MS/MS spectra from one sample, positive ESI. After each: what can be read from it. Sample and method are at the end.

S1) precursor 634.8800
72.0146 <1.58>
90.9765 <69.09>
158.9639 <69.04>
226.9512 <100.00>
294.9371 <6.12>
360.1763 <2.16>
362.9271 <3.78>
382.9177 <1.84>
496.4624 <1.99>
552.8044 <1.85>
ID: Reads as inorganic or metal-containing ion. Estimated probability 0.80. Observed at 845 s.

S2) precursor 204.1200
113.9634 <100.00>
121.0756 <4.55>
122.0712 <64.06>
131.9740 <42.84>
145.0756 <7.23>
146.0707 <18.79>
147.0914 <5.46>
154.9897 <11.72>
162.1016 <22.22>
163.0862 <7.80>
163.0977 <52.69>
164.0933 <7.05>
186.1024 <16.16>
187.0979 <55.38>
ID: No formula scored well. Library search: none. Observed at 847 s.

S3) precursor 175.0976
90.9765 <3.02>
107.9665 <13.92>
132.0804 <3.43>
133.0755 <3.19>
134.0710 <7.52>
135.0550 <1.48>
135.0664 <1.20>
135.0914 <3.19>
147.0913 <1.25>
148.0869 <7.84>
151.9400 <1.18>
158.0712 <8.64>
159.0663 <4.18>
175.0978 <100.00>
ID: Ion formula C9H11N4+; adduct and structure open. Estimated probability 1.00. Observed at 849 s.
Peak formulas, by exact mass: 175.0978 precursor; 159.0663 C8H7N4+ (CH4 lost); 158.0712 C9H8N3+ (NH3 lost); 148.0869 C8H10N3+ (HCN lost); 135.0914 C8H11N2+ (CN2 lost); 135.0664 C6H7N4+ (C3H4 lost); 134.0710 C7H8N3+ (C2H3N lost); 133.0755 C8H9N2+ (CH2N2 lost)

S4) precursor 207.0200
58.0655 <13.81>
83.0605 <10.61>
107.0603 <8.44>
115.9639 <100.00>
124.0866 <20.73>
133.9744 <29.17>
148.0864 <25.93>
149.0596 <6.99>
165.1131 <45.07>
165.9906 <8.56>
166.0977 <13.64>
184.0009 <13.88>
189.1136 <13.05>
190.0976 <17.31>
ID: No formula scored well. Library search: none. Observed at 850 s.

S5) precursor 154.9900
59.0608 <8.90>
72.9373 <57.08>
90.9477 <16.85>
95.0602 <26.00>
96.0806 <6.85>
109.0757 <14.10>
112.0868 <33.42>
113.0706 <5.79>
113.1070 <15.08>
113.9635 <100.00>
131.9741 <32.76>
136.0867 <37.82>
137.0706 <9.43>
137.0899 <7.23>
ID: Likely iron adduct ion: FeC4H7N2O+. A better scan would help confirm this. Estimated probability 0.92. Observed at 850 s.

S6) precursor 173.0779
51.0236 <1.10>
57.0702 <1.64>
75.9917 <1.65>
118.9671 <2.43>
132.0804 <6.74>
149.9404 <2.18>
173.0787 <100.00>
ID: Reads as inorganic or metal-containing ion. A better scan would help confirm this. Estimated probability 0.78. Observed at 851 s.

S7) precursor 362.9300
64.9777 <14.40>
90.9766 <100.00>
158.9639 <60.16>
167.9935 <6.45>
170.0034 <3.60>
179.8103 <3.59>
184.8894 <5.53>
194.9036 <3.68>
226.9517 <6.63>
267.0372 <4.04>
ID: Likely salt cluster ion: C2H9O10SNa6+. Estimated probability 0.97. Observed at 852 s.

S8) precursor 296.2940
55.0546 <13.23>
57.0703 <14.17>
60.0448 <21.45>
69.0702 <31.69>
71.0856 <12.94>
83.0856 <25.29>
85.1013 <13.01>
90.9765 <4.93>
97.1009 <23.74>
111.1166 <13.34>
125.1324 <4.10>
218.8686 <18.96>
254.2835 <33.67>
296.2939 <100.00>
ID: Ion formula C19H38NO+; adduct and structure open. A better scan would help confirm this. Estimated probability 0.96. Observed at 852 s.
Peak formulas, by exact mass: 296.2939 precursor; 254.2835 C17H36N+ (C2H2O lost); 125.1324 C9H17+; 111.1166 C8H15+; 97.1009 C7H13+; 85.1013 C6H13+; 83.0856 C6H11+; 71.0856 C5H11+; 69.0702 C5H9+; 60.0448 C2H6NO+; 57.0703 C4H9+; 55.0546 C4H7+

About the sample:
MS platform: Q Exactive
Run type: blank
Study: ABX 3D Mouse Plates 22-28
